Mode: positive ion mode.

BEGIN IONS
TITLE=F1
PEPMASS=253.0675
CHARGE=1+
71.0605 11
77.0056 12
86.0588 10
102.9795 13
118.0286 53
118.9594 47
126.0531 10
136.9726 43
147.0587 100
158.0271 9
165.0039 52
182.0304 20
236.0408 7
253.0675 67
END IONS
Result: Ion C8H17N2O3S2+, likely [M+H]+ of C8H16N2O3S2; structure open. Retention time: 9.2 min.
Annotated peaks: 253.0675 C8H17N2O3S2+ precursor; 236.0408 C8H14NO3S2+ (loss of NH3); 182.0304 C5H12NO2S2+ (loss of C3H5NO); 165.0039 C5H9O2S2+ (loss of C3H8N2O); 158.0271 C6H8NO2S+ (loss of C2H9NOS); 147.0587 C5H11N2OS+ (loss of C3H6O2S); 136.9726 C3H5O2S2+ (loss of C5H12N2O); 118.0286 C7H4NO+ (loss of CH13NO2S2); 86.0588 C4H8NO+ (loss of C4H9NO2S2); 77.0056 C2H5OS+ (loss of C6H12N2O2S); 71.0605 C3H7N2+ (loss of C5H10O3S2)
Possible structures for C8H16N2O3S2 [M+H]+ (probability): NCCC(=O)NCCSSCCC(=O)O (in silico) (20%); none of these (80%)

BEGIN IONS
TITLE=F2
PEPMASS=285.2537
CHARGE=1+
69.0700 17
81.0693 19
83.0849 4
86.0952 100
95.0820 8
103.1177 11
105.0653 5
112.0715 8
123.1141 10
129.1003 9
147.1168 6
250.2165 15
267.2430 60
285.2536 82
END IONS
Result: Ion C16H33N2O2+, likely [M+H]+ of C16H32N2O2; structure open. Retention time: 9.3 min.
Annotated peaks: 285.2536 C16H33N2O2+ precursor; 267.2430 C16H31N2O+ (loss of H2O); 250.2165 C16H28NO+ (loss of H2O + NH3); 147.1168 C11H15+ (loss of C5H18N2O2); 105.0653 C3H9N2O2+ (loss of C13H24); 86.0952 C5H12N+ (loss of C11H21NO2); 83.0849 C6H11+; 81.0693 C6H9+; 69.0700 C5H9+

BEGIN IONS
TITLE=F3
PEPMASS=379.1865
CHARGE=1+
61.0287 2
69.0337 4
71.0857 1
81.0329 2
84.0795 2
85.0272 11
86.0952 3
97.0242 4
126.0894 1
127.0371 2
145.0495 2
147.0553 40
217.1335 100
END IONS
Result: Tentative composition C19H27N2O6+. Retention time: 9.3 min.
Annotated peaks: 217.1335 C13H17N2O+ (loss of C6H10O5); 147.0553 C8H7N2O+; 85.0272 C4H5O2+
Possible structures for C19H26N2O6 [M+H]+ (probability): CCc1ccc(Cc2c(OC3OC(CO)C(O)C(O)C3O)n[nH]c2C)cc1 (13%); none of these (87%)

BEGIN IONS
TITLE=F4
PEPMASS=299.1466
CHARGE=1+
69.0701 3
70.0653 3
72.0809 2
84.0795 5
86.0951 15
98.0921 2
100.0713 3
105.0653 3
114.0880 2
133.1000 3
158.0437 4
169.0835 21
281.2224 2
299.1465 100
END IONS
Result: Fragments with one fitting formula: 105.0653 C3H9N2O2+, 72.0809 C4H10N+, 70.0653 C4H8N+, 69.0701 C5H9+. No formula scored well. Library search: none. Retention time: 9.3 min.

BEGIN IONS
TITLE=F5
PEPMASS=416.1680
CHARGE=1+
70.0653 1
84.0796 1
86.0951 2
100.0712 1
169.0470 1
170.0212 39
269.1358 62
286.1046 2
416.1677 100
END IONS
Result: No formula scored well. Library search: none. Retention time: 9.3 min.

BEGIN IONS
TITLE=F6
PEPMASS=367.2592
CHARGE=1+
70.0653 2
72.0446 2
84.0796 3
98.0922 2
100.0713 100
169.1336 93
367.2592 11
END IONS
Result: Tentative composition C20H35N2O4+. Retention time: 9.3 min.

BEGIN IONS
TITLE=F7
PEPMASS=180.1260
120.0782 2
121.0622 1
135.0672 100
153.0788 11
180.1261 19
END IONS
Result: [M+H]+ of C6H18N3OP; best candidate, uncertain: Hexamethylphosphoramide, CN(C)P(=O)(N(C)C)N(C)C. The call may need more than this one scan. Retention time: 9.4 min.
Annotated peaks: 180.1261 C6H19N3OP+ precursor; 135.0672 C4H12N2OP+ (loss of C2H7N)
Possible structures for C6H18N3OP [M+H]+ (probability): Hexamethylphosphoramide, CN(C)P(=O)(N(C)C)N(C)C (66%); none of these (34%)

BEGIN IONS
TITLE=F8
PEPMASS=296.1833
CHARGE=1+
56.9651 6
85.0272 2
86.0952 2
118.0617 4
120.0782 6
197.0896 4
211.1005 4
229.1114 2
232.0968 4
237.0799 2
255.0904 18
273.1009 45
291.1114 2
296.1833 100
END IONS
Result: Tentative composition C14H27NNaO4+. This ion alone may not settle the call. Retention time: 9.4 min.

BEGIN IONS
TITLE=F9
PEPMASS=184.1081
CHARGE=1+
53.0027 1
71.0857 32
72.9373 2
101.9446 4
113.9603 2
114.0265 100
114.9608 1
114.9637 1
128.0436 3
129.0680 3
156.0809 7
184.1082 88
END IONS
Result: Ion C8H14N3O2+, likely [M+H]+ of C8H13N3O2; structure open. Retention time: 9.4 min.

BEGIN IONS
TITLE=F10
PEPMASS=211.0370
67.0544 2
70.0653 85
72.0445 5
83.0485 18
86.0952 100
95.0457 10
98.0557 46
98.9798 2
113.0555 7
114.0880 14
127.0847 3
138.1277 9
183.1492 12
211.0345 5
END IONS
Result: Fragments with one fitting formula: 83.0485 C5H7O+, 70.0653 C4H8N+. Often a marker: 70.0653 (proline immonium); isomers are possible. No formula scored well. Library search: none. Retention time: 9.4 min.

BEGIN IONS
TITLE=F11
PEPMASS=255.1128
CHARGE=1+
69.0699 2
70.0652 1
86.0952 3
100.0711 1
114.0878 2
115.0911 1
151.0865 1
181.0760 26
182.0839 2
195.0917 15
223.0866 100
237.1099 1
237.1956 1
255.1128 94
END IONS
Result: Tentatively Infractin, COC(=O)CCc1nccc2c1[nH]c1ccccc12 or a related isomer (C15H14N2O2, [M+H]+). Class: Harmala alkaloids. Retention time: 9.5 min.
Annotated peaks: 255.1128 C15H15N2O2+ precursor; 223.0866 C14H11N2O+ (loss of CH4O); 195.0917 C13H11N2+ (loss of C2H4O2); 181.0760 C12H9N2+ (loss of C3H6O2)
Possible structures for C15H14N2O2 [M+H]+ (probability): Infractin, COC(=O)CCc1nccc2c1[nH]c1ccccc12 (26%); 11b-methoxy-2,11-dihydro-1H-indolizino[8,7-b]indol-3-one, COC12CCC(=O)N1C=Cc1c2[nH]c2ccccc12 (4%); none of these (70%)

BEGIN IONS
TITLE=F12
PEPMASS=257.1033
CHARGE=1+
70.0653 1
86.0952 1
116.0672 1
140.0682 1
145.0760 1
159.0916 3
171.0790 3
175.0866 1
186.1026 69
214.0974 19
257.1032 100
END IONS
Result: [M+H]+ of C13H12N4O2, probably Lumiflavin, Cc1cc2nc3c(O)nc(=O)nc-3n(C)c2cc1C. Class: Pteridines and derivatives. Retention time: 9.5 min.
Annotated peaks: 257.1032 C13H13N4O2+ precursor; 214.0974 C12H12N3O+ (loss of HNCO); 186.1026 C11H12N3+ (loss of C2HNO2); 159.0916 C10H11N2+ (loss of C3H2N2O2)
Possible structures for C13H12N4O2 [M+H]+ (probability): Lumiflavin, Cc1cc2nc3c(O)nc(=O)nc-3n(C)c2cc1C (82%); none of these (18%)

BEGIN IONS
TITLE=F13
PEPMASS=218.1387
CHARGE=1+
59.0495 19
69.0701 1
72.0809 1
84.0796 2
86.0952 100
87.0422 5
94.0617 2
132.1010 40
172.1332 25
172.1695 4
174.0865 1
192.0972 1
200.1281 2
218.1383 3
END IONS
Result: Tentative composition C10H20NO4+. The call may need more than this one scan. Retention time: 9.5 min.
Annotated peaks: 218.1383 C10H20NO4+ precursor; 172.1332 C9H18NO2+ (loss of CH2O2); 132.1010 C6H14NO2+ (loss of C4H6O2); 86.0952 C5H12N+ (loss of C5H8O4); 59.0495 C3H7O+ (loss of C7H13NO3)

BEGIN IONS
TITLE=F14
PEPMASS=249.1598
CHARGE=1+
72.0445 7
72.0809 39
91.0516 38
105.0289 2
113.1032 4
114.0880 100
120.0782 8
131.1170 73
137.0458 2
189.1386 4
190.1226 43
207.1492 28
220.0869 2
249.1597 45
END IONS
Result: Ion C14H21N2O2+, likely [M+H]+ of C14H20N2O2; structure open. Retention time: 9.6 min.
Annotated peaks: 249.1597 C14H21N2O2+ precursor; 207.1492 C12H19N2O+ (loss of C2H2O); 190.1226 C12H16NO+ (loss of C2H5NO); 131.1170 C6H15N2O+ (loss of C8H6O); 72.0809 C4H10N+ (loss of C10H11NO2); 72.0445 C3H6NO+ (loss of C11H15NO)
Possible structures for C14H20N2O2 [M+H]+ (probability): N-(4-acetamidobutyl)-2-phenylacetamide, CC(=O)NCCCCNC(=O)Cc1ccccc1 (in silico) (22%); none of these (78%)

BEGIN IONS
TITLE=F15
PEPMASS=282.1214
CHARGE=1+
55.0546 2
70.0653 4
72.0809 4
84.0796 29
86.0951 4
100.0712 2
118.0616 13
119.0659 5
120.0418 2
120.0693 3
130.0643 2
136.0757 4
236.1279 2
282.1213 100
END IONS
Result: Tentative composition C14H17N3NaO2+. This ion alone may not settle the call. Retention time: 9.6 min.
Annotated peaks: 282.1213 C14H17N3NaO2+ precursor; 136.0757 C8H10NO+ (loss of C6H7N2NaO); 130.0643 C9H8N+ (loss of C5H9N2NaO2); 120.0418 C5H7NNaO+ (loss of C9H10N2O); 86.0951 C5H12N+ (loss of C9H5N2NaO2); 84.0796 C5H10N+ (loss of C9H7N2NaO2); 72.0809 C4H10N+; 70.0653 C4H8N+; 55.0546 C4H7+

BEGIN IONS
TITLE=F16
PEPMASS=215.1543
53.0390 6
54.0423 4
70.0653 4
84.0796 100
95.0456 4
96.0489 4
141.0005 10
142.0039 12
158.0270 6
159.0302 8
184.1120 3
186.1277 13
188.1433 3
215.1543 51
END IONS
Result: Tentative composition C14H19N2+. Retention time: 9.7 min.
Annotated peaks: 215.1543 C14H19N2+ precursor; 186.1277 C13H16N+ (loss of CH3N); 84.0796 C5H10N+ (loss of C9H9N); 53.0390 C4H5+ (loss of C10H14N2)
Possible structures (probability): Pyrrocaine, Cc1cccc(C)c1NC(=O)CN1CCCC1 as [M+H-H2O]+ (10%); 2-piperidin-4-yl-1H-isoquinoline, C1=CN(C2CCNCC2)Cc2ccccc21 as [M+H]+ (6%); 2-(piperidin-2-ylmethyl)-3H-indole, c1ccc2c(c1)CC(CC1CCCCN1)=N2 as [M+H]+ (4%); none of these (80%)

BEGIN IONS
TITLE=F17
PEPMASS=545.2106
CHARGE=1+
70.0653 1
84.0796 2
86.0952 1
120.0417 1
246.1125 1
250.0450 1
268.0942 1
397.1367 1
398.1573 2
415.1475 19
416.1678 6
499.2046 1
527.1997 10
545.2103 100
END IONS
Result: Ranked ion formulas (unconfirmed): C25H34N2NaO10+, score 0.89. The first would be C25H34N2O10 as [M+Na]+. Assuming C25H34N2NaO10+: peaks explained: 527.1997 C25H32N2NaO9+, 499.2046 C24H32N2NaO8+, 416.1678 C22H26NO7+, 415.1475 C21H23N2O7+, 398.1573 C22H24NO6+, 397.1367 C19H22N2NaO6+, 268.0942 C14H15NNaO3+, 120.0417 C5H7NNaO+, 84.0796 C5H10N+, 70.0653 C4H8N+. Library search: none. Retention time: 9.7 min.

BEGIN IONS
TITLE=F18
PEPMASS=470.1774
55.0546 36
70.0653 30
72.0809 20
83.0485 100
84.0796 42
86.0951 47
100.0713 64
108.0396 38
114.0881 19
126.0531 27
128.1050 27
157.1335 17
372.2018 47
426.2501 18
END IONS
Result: Fragments with one fitting formula: 83.0485 C5H7O+, 72.0809 C4H10N+, 70.0653 C4H8N+. Often a marker: 70.0653 (proline immonium); isomers are possible. No formula scored well. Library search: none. Retention time: 9.7 min.

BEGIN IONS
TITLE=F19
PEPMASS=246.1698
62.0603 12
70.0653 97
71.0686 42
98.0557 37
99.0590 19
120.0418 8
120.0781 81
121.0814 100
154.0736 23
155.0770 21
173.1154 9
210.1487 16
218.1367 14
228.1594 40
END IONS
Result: Tentative composition C12H24NO4+. Retention time: 9.7 min.

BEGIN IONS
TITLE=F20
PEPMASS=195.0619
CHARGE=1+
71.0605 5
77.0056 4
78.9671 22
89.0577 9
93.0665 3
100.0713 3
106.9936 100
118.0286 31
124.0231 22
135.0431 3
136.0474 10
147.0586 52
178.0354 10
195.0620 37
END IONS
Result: Tentative composition C6H15N2OS2+. The call may need more than this one scan. Retention time: 9.8 min.
Annotated peaks: 195.0620 C6H15N2OS2+ precursor; 178.0354 C6H12NOS2+ (loss of NH3); 147.0586 C5H11N2OS+ (loss of CH4S); 78.9671 CH3S2+ (loss of C5H12N2O); 77.0056 C2H5OS+ (loss of C4H10N2S); 71.0605 C3H7N2+ (loss of C3H8OS2)

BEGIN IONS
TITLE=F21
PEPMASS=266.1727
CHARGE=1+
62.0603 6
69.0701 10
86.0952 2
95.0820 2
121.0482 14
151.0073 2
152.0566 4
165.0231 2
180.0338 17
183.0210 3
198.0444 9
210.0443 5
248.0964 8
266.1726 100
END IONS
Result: Tentative composition C13H25NNaO3+. This ion alone may not settle the call. Retention time: 9.8 min.

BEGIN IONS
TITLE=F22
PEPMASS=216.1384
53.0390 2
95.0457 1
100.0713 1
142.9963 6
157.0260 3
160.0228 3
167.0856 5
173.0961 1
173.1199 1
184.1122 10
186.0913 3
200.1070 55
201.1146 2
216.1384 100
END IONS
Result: Ion C14H18NO+, likely [M+H]+ of C14H17NO; structure open. Retention time: 9.8 min.
Annotated peaks: 216.1384 C14H18NO+ precursor; 200.1070 C13H14NO+ (loss of CH4); 186.0913 C12H12NO+ (loss of C2H6); 184.1122 C13H14N+ (loss of CH4O); 167.0856 C13H11+ (loss of CH7NO); 53.0390 C4H5+ (loss of C10H13NO)

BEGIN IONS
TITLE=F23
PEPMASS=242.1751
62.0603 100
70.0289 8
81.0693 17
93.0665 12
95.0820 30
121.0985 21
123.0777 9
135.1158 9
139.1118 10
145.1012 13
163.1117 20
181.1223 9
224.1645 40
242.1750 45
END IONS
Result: Ion C13H24NO3+, likely [M+H]+ of C13H23NO3; structure open. Retention time: 9.9 min.
Annotated peaks: 242.1750 C13H24NO3+ precursor; 224.1645 C13H22NO2+ (loss of H2O); 181.1223 C11H17O2+ (loss of C2H7NO); 163.1117 C11H15O+ (loss of C2H9NO2); 145.1012 C11H13+ (loss of C2H11NO3); 139.1118 C9H15O+ (loss of C4H9NO2); 135.1158 C10H15+ (loss of C3H9NO3); 81.0693 C6H9+ (loss of C7H15NO3); 70.0289 C3H4NO+ (loss of C10H20O2); 62.0603 C2H8NO+ (loss of C11H16O2)

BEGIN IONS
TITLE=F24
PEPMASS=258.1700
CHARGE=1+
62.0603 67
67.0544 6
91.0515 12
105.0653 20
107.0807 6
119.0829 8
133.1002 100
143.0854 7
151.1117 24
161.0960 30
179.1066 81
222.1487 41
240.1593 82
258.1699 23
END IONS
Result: A weak lead: NAE 11:2;O2, C13H23NO4, [M+H]+. Retention time: 9.9 min.
Annotated peaks: 258.1699 C13H24NO4+ precursor; 240.1593 C13H22NO3+ (loss of H2O); 222.1487 C13H20NO2+ (loss of 2 H2O); 179.1066 C11H15O2+ (loss of C2H9NO2); 161.0960 C11H13O+ (loss of C2H11NO3); 151.1117 C10H15O+ (loss of C3H9NO3); 143.0854 C11H11+ (loss of C2H13NO4); 133.1002 C10H13+ (loss of C3H11NO4); 67.0544 C5H7+ (loss of C8H17NO4); 62.0603 C2H8NO+ (loss of C11H16O3)

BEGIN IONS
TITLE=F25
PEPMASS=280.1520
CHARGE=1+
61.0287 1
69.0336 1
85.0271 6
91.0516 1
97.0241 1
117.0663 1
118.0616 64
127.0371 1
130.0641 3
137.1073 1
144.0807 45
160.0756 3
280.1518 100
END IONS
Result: Ion C13H23NNaO4+, likely [M+Na]+ of C13H23NO4; structure open. This ion alone may not settle the call. Retention time: 9.9 min.
Annotated peaks: 280.1518 C13H23NNaO4+ precursor; 160.0756 C10H10NO+ (loss of C3H13NaO3); 144.0807 C10H10N+ (loss of C3H13NaO4); 130.0641 C9H8N+ (loss of C4H15NaO4); 118.0616 C6H9NNa+ (loss of C7H14O4); 85.0271 C4H5O2+ (loss of C9H18NNaO2)

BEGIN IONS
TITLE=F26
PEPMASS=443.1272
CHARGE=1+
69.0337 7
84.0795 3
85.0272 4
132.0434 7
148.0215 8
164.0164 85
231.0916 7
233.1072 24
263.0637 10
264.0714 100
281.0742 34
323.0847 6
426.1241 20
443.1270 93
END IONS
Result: Losses from the precursor: C6H10O5 to 281.0742, C6H12O6 to 263.0637. Fragments with one fitting formula: 132.0434 C8H6NO+, 69.0337 C4H5O+. Ranked ion formulas (unconfirmed): C16H24N2NaO11+, score 0.45. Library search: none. Retention time: 10.0 min.

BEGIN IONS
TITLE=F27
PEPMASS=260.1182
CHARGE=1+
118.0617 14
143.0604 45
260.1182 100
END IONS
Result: Tentative composition C17H14N3+. Retention time: 10.0 min.
Annotated peaks: 260.1182 C17H14N3+ precursor; 143.0604 C9H7N2+ (loss of C8H7N)

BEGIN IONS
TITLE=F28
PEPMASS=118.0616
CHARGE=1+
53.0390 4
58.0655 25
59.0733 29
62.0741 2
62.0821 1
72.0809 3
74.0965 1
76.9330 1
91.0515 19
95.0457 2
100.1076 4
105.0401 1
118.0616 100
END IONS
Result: Tentative composition C3H8N3O2+. The call may need more than this one scan. Retention time: 10.0 min.

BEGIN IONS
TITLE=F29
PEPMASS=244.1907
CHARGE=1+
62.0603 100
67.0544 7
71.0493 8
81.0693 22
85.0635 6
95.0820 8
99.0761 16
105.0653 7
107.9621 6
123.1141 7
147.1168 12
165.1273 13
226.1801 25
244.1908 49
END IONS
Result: Ion C13H26NO3+, likely [M+H]+ of C13H25NO3; structure open. Retention time: 10.1 min.
Annotated peaks: 244.1908 C13H26NO3+ precursor; 226.1801 C13H24NO2+ (loss of H2O); 165.1273 C11H17O+ (loss of C2H9NO2); 147.1168 C11H15+ (loss of C2H11NO3); 85.0635 C5H9O+ (loss of C8H17NO2); 81.0693 C6H9+ (loss of C7H17NO3); 71.0493 C4H7O+ (loss of C9H19NO2); 67.0544 C5H7+ (loss of C8H19NO3); 62.0603 C2H8NO+ (loss of C11H18O2)
Possible structures for C13H25NO3 [M+H]+ (probability): CC(=O)CCCCCCCCC(=O)NCCO (in silico) (11%); none of these (89%)

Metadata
Species: Caenorhabditis elegans
Mass spectrometer: Q Exactive HF
Study design: Comparative metabolomics of C. elegans mutants lacking lysosome-related organelles (glo-1) or carboxylesterases (cest genes) against wild type, to find which modular ascarosides and glucosides depend on them. Worm body (endo) and spent medium (exo) extracts were analysed.
Genotype: cest-33 mutant
Material: spent medium (exo-metabolome)
Method: positive ion mode
Project: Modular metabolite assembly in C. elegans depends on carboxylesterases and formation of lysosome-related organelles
